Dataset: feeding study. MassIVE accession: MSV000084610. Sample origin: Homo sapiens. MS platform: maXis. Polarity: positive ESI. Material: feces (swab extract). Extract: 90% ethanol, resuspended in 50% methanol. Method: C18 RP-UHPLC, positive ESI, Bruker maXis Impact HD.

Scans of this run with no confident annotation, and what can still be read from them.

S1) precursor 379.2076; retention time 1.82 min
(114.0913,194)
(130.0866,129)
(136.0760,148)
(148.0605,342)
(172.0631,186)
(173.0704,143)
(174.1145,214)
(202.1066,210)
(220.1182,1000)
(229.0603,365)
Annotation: Formula: undetermined. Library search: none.

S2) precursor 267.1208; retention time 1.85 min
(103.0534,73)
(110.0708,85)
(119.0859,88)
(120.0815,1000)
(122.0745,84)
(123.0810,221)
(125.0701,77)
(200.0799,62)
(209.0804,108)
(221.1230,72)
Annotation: Fragments with one fitting formula: 123.0810 C8H11O+, 120.0815 C8H10N+. Possible markers: 120.0815 (phenylalanine immonium). Formula: undetermined. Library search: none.

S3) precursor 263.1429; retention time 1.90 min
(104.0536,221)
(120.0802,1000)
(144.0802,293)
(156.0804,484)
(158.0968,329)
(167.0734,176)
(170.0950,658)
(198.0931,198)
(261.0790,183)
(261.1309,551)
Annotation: Formula: undetermined. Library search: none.

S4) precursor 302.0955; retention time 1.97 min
(86.0956,80)
(108.0810,56) = C7H10N+
(135.0560,339) = C7H7N2O+
(136.0759,575) = C8H10NO+
(137.0824,278)
(154.0858,108) = C8H12NO2+
(168.0477,1000) = C8H10NOS+
(169.0495,77)
(269.1153,141)
(302.0944,102) = C15H16N3O2S+ (precursor)
Annotation: Tentatively Cc1c[nH]c(CSc2nc3ccc(O)cc3[nH]2)c(C)c1=O (C15H15N3O2S, [M+H]+). Class: Benzimidazoles. Confidence 0.55.
Ranked candidates for C15H15N3O2S [M+H]+: Cc1c[nH]c(CSc2nc3ccc(O)cc3[nH]2)c(C)c1=O, p=55% | COc1ccnc(CSc2nc3c(O)cccc3[nH]2)c1C (in silico), p=4% | other, p=41%

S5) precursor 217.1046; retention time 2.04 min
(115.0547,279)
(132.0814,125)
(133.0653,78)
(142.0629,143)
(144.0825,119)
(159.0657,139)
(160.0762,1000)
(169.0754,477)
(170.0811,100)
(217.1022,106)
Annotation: Fragments with one fitting formula: 115.0547 C9H7+. Formula: undetermined. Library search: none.

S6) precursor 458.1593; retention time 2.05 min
(102.0549,131) = C4H8NO2+
(144.0813,166) = C10H10N+
(156.0476,184) = C7H10NOS+
(166.0322,343) = C8H8NOS+
(184.0435,365) = C8H10NO2S+
(285.0909,152) = C12H17N2O4S+
(295.0747,344) = C13H15N2O4S+
(313.0860,1000) = C13H17N2O5S+
(314.0868,129)
(341.0797,161) = C14H17N2O6S+
Annotation: Ion formula probably C19H28N3O8S+. Confidence 0.60.

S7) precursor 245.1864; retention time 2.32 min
(84.0471,69)
(84.0814,86) = C5H10N+
(86.0966,1000) = C5H12N+
(102.0922,88) = C5H12NO+
(109.0657,89) = C7H9O+
(123.0812,124) = C8H11O+
(129.0974,80)
(170.0595,87)
(197.0698,225)
(215.0844,189)
Annotation: [M+H]+ of C12H24N2O3; a weak lead is Leucylleucine, CC(C)CC(N)C(=O)NC(CC(C)C)C(=O)O or something close to it. Class: Carboxylic acids and derivatives. Confidence 0.68.

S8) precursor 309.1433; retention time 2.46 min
(123.0793,61) = C8H11O+
(129.0177,92) = C5H5O4+
(130.0646,49) = C9H8N+
(137.0596,360) = C8H9O2+
(139.0030,49)
(164.0713,375) = C9H10NO2+
(183.0657,60) = C9H11O4+
(197.1282,63) = C10H17N2O2+
(210.0756,1000) = C10H12NO4+ (loss of C5H9NO)
(211.0794,92)
Annotation: C15H21N2O5+; most likely C15H20N2O5 as [M+H]+. No structure assigned. Confidence 0.81.

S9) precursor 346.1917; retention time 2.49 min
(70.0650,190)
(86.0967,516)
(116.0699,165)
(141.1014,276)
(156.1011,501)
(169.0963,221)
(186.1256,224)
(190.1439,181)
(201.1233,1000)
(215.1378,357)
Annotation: Fragments with one fitting formula: 116.0699 C5H10NO2+, 86.0967 C5H12N+, 70.0650 C4H8N+. Possible markers: 86.0967 (leucine or isoleucine immonium), 70.0650 (proline immonium). Formula: undetermined. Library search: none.

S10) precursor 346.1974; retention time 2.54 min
(86.0966,441) = C5H12N+
(127.0863,172) = C6H11N2O+
(141.1021,496) = C7H13N2O+
(152.0725,123)
(155.1190,112) = C8H15N2O+
(156.1023,414) = C8H14NO2+
(169.0967,174) = C8H13N2O2+
(186.1235,231) = C8H16N3O2+
(200.1369,105)
(201.1229,1000) = C9H17N2O3+
Annotation: Ion formula probably C15H28N3O6+. This scan alone may not settle the call. Confidence 0.72.

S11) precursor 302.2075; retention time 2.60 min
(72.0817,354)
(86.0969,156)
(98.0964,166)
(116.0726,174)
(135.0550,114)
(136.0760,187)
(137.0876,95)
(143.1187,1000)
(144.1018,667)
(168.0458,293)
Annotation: Fragments with one fitting formula: 143.1187 C7H15N2O+, 98.0964 C6H12N+, 86.0969 C5H12N+, 72.0817 C4H10N+. Possible markers: 86.0969 (leucine or isoleucine immonium). Candidate ion formulas, none certain: C14H28N3O4+, score 0.17. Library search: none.

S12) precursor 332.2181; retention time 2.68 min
(86.0962,343) = C5H12N+
(101.0714,258) = C4H9N2O+
(110.0960,167) = C7H12N+
(120.0805,188) = C8H10N+
(127.1224,135) = C7H15N2+
(142.1234,163) = C8H16NO+
(156.0686,157)
(170.0616,147)
(173.1295,879) = C8H17N2O2+
(187.1445,1000) = C9H19N2O2+
Annotation: C15H30N3O5+; most likely C15H29N3O5 as [M+H]+. No structure assigned. Confidence 0.90.
Ranked candidates for C15H29N3O5 [M+H]+: Thr-Val-Ile, CCC(C)C(NC(=O)C(NC(=O)C(N)C(C)O)C(C)C)C(=O)O, p=19% | Thr-Val-Leu, CC(C)CC(NC(=O)C(NC(=O)C(N)C(C)O)C(C)C)C(=O)O, p=17% | other, p=64%

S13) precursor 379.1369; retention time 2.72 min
(110.0717,137) = C5H8N3+
(120.0798,182) = C8H10N+
(201.1239,149)
(216.0884,1000) = C10H10N5O+
(217.0907,133)
(230.1038,141)
(240.0864,222)
(246.0993,252) = C11H12N5O2+
(258.0976,120)
(286.0932,432) = C13H12N5O3+ (loss of C2H7NO3)
Annotation: C15H19N6O6+; most likely C15H18N6O6 as [M+H]+. No structure assigned. Confidence 0.86.
Ranked candidates for C15H18N6O6 [M+H]+: COC(=O)NC(C(=O)O)C(O)Cc1c(C)nc2n(C)c3nc[nH]c3c(=O)n12 (in silico), p=22% | other, p=78%

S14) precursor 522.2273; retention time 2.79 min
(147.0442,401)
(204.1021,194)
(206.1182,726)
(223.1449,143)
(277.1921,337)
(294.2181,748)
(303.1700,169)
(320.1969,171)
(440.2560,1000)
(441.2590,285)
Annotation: Formula: undetermined. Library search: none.

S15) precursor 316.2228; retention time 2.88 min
(84.0814,304) = C5H10N+
(98.0963,220) = C6H12N+
(110.0717,1000) = C5H8N3+
(122.0704,245) = C6H8N3+
(123.0789,395)
(129.1021,610) = C6H13N2O+
(144.0473,337)
(194.0922,147)
(253.1116,591)
(281.1071,653)
Annotation: Ion formula probably C15H30N3O4+. The call may need more than this one scan. Confidence 0.64.
